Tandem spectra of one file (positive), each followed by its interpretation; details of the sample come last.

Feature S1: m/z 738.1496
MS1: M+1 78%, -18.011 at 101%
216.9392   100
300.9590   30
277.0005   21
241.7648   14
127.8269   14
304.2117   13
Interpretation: No annotation. Elutes at 92 s. Energy setting: 40.

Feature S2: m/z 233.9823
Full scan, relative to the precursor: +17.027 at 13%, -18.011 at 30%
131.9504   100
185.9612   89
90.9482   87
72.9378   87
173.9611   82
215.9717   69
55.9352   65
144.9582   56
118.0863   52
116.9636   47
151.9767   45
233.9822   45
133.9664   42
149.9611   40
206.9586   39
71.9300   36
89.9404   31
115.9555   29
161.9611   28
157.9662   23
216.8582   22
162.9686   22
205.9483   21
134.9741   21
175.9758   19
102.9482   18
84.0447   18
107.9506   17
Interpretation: Likely inorganic or metal-containing ion. Elutes at 93 s. Energy setting: 40.

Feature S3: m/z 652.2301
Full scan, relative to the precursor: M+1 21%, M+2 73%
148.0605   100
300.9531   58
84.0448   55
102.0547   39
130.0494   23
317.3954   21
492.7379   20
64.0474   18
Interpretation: Small ions: 102.0547 C4H8NO2+, 84.0448 C4H6NO+. Often a marker: 84.0448 (glutamate or glutamine fragment); isomers are possible. Elutes at 93 s. Energy setting: 40.

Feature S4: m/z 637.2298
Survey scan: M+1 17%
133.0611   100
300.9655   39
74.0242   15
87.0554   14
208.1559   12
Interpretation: Small ions: 87.0554 C3H7N2O+, 74.0242 C2H4NO2+. Elutes at 94 s. Energy setting: 40.

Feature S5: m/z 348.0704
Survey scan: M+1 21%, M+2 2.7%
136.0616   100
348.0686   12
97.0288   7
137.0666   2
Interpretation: [M+H]+ of C10H14N5O7P, probably adenosine 5'-monophosphate, Nc1ncnc2c1ncn2C1OC(COP(=O)(O)O)C(O)C1O. Class: Purine nucleotides. Elutes at 94 s. Energy setting: 40.
Annotated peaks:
348.0686 C10H15N5O7P+ (precursor)
97.0288 C5H5O2+
Candidates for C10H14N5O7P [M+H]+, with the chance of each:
adenosine 5'-monophosphate, Nc1ncnc2c1ncn2C1OC(COP(=O)(O)O)C(O)C1O 79%
2'-Adenylic acid, Nc1ncnc2c1ncn2C1OC(CO)C(O)C1OP(=O)(O)O 5%
3'-AMP, Nc1ncnc2c1ncn2C1OC(CO)C(OP(=O)(O)O)C1O 4%
7-(5-O-phosphono-ribofuranosyl)-7H-purin-2-amine, N=c1nc2ncn(C3OC(COP(=O)(O)O)C(O)C3O)c2c[nH]1 3%
none of these 9%

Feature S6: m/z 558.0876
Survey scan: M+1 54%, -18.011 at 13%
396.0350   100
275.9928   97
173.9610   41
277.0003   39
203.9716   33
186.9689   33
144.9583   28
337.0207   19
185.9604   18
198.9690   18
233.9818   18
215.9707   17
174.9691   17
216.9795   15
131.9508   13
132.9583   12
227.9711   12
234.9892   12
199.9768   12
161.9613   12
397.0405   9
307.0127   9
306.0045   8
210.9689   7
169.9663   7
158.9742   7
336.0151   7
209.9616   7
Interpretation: Likely inorganic or metal-containing ion. Elutes at 94 s. Energy setting: 40.

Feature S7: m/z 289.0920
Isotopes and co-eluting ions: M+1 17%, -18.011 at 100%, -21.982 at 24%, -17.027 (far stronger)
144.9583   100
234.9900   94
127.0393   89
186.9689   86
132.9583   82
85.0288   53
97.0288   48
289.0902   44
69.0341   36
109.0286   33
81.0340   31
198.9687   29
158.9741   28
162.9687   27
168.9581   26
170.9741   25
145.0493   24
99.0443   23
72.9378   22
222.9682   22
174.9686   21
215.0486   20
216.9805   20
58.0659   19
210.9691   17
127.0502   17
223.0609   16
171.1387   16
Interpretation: Composition C12H17O8+; not identified further. This scan alone may not settle the call. Some main peaks are unassigned, so the spectrum may be mixed. Elutes at 94 s. Energy setting: 40.

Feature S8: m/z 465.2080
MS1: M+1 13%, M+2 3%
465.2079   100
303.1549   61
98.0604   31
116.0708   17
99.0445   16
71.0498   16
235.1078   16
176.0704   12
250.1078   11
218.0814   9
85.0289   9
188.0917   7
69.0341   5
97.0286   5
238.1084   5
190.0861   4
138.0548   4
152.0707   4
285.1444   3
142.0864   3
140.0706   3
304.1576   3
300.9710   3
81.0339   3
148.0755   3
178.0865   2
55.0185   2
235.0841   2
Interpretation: [M+H]+ of C19H32N2O11; a weak lead is COC1=C(NC(CCC(N)=O)COC2OC(CO)C(O)C(O)C2O)CC(O)(CO)CC1=O or something close to it. Elutes at 95 s. Energy setting: 40.
Annotated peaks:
465.2079 C19H33N2O11+ (precursor)
303.1549 C13H23N2O6+
285.1444 C13H21N2O5+
250.1078 C13H16NO4+
238.1084 C12H16NO4+
235.1078 C12H15N2O3+
218.0814 C12H12NO3+
190.0861 C11H12NO2+
188.0917 C8H14NO4+
176.0704 C10H10NO2+
152.0707 C8H10NO2+
148.0755 C9H10NO+
142.0864 C7H12NO2+
140.0706 C7H10NO2+
138.0548 C7H8NO2+
116.0708 C5H10NO2+
99.0445 C5H7O2+
98.0604 C5H8NO+
97.0286 C5H5O2+
85.0289 C4H5O2+
81.0339 C5H5O+
71.0498 C4H7O+
69.0341 C4H5O+
Candidates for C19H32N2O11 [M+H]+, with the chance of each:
COC1=C(NC(CCC(N)=O)COC2OC(CO)C(O)C(O)C2O)CC(O)(CO)CC1=O 26%
COC1=C(NC(CCC(N)=O)COC2C(CO)OC(O)C(O)C2O)CC(O)(CO)CC1=O 13%
none of these 61%

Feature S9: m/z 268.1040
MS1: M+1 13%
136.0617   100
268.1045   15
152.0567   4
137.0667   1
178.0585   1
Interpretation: [M+H]+ of C10H13N5O4; probably Adenosine, Nc1ncnc2c1ncn2C1OC(CO)C(O)C1O or a near isomer. Elutes at 95 s. Energy setting: 40.
Annotated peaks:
268.1045 C10H14N5O4+ (precursor)
152.0567 C5H6N5O+
136.0617 C5H6N5+
Candidates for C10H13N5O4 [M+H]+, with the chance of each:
Adenosine, Nc1ncnc2c1ncn2C1OC(CO)C(O)C1O 45%
none of these 55%

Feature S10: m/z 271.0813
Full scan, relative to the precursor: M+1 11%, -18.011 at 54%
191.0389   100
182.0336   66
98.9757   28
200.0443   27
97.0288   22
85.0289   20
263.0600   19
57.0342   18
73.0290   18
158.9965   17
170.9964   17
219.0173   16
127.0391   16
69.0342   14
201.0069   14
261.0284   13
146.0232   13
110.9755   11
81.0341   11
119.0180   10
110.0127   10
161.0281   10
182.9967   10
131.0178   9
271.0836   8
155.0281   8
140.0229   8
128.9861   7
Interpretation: Tentative composition C12H15O7+. Another ion of the same compound would help confirm this. Some main peaks are unassigned, so the spectrum may be mixed. Elutes at 95 s. Energy setting: 40.

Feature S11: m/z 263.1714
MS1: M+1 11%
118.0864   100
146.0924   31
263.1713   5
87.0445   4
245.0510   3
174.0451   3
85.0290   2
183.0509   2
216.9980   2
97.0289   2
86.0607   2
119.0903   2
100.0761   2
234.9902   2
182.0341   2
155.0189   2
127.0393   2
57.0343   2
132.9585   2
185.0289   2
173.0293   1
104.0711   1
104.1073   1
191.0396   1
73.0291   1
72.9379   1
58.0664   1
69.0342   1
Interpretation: Ranked ion formulas (unconfirmed): C10H23N4O4+ (score 0.57, explains 62%). If right, neutral C10H22N4O4, [M+H]+. Under C10H23N4O4+: assigned ions: 146.0924 C5H12N3O2+, 118.0864 C5H12NO2+. Elutes at 95 s. Energy setting: 40.

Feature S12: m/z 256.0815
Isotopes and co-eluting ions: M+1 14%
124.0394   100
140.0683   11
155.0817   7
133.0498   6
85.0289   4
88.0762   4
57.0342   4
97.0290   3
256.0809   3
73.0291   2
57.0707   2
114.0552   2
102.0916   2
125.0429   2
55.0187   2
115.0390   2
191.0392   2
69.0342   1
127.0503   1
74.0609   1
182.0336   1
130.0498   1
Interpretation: [M]+ of C11H14NO6, probably ribosylnicotinic acid, O=C([O-])c1ccc[n+](C2OC(CO)C(O)C2O)c1. Class: Organooxygen compounds. Elutes at 95 s. Energy setting: 40.
Annotated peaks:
256.0809 C11H14NO6+ (precursor)
133.0498 C5H9O4+
124.0394 C6H6NO2+
85.0289 C4H5O2+
Candidates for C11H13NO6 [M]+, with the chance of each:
ribosylnicotinic acid, O=C([O-])c1ccc[n+](C2OC(CO)C(O)C2O)c1 81%
none of these 19%

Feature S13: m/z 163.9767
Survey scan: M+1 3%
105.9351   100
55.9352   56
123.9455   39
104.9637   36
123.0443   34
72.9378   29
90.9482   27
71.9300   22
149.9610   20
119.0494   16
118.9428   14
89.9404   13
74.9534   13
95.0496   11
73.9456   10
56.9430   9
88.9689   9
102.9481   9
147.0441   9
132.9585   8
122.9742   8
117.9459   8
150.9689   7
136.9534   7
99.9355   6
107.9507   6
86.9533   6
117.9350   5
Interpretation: Likely inorganic or metal-containing ion. Elutes at 95 s. Energy setting: 40.

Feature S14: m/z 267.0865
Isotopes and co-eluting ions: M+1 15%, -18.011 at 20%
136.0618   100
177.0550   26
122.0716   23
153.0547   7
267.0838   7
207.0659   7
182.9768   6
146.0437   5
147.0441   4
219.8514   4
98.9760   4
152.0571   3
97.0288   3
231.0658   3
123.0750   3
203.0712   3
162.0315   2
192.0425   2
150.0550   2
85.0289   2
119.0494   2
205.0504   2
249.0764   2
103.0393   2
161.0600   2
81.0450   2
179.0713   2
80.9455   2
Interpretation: Tentative composition C13H15O6+. Another ion of the same compound would help confirm this. Some main peaks are unassigned, so the spectrum may be mixed. Elutes at 95 s. Energy setting: 40.

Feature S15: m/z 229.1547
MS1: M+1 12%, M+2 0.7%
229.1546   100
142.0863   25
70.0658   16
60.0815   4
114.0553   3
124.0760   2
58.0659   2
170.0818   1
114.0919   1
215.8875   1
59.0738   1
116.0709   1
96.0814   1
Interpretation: [M]+ of C11H21N2O3, probably Tmap, CC(C(=O)N1CCCC1C(=O)[O-])[N+](C)(C)C. Class: Carboxylic acids and derivatives. Elutes at 96 s. Energy setting: 40.
Annotated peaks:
229.1546 C11H21N2O3+ (precursor)
170.0818 C8H12NO3+ (C3H9N lost)
142.0863 C7H12NO2+ (C4H9NO lost)
124.0760 C7H10NO+
114.0919 C6H12NO+
114.0553 C5H8NO2+
70.0658 C4H8N+ pyrrolinium (proline/pyrrolidine immonium)
60.0815 C3H10N+ protonated trimethylamine
58.0659 C3H8N+
Candidates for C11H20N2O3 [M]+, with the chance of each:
Tmap, CC(C(=O)N1CCCC1C(=O)[O-])[N+](C)(C)C 70%
none of these 30%

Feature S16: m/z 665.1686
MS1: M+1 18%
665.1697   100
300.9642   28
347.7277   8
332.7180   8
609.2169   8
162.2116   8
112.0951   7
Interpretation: Composition C25H38KO18+; not identified further. Another ion of the same compound would help confirm this. Elutes at 96 s. Energy setting: 40.

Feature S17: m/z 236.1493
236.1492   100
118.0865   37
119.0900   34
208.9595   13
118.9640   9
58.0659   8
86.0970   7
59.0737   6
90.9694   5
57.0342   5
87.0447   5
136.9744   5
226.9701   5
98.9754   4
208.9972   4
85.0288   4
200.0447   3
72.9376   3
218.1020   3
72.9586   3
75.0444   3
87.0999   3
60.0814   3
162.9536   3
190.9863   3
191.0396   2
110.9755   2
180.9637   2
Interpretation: Tentative composition C10H22NO5+. The spectrum may be mixed. Elutes at 97 s. Energy setting: 40.

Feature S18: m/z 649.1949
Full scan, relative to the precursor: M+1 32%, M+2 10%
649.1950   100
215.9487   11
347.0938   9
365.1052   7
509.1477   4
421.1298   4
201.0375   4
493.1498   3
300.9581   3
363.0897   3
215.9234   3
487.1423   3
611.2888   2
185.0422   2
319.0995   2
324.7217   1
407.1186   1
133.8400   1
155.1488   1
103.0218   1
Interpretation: Composition C25H38NaO18+; not identified further. Elutes at 97 s. Energy setting: 40.
Annotated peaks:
649.1950 C25H38NaO18+ (precursor)
509.1477 C18H30NaO15+
487.1423 C19H28NaO13+
365.1052 C12H22NaO11+
363.0897 C12H20NaO11+
347.0938 C21H15O5+
319.0995 C11H20NaO9+
201.0375 C6H10NaO6+
185.0422 C6H10NaO5+

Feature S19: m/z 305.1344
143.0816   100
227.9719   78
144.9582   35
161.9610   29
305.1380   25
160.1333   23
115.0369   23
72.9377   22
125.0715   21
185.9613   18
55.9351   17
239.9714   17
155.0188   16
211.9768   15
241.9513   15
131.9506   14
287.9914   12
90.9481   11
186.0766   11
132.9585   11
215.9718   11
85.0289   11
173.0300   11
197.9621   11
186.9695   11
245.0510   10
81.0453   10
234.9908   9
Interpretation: Neutral losses: C6H10O5 to 143.0816. Small ions: 143.0816 C6H11N2O2+, 125.0715 C6H9N2O+, 85.0289 C4H5O2+, 81.0453 C4H5N2+. The spectrum may be mixed. Elutes at 97 s. Energy setting: 40.

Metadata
Organism: Triticum aestivum
MS platform: Thermo Q Exactive HF-X Orbitrap
Method: positive polarity, C18
Extract: 80% methanol
Strain: Zhengmai 7698
Material: grain
Run details: cultivar: ZM7698; sample source: wheat grains
Dataset: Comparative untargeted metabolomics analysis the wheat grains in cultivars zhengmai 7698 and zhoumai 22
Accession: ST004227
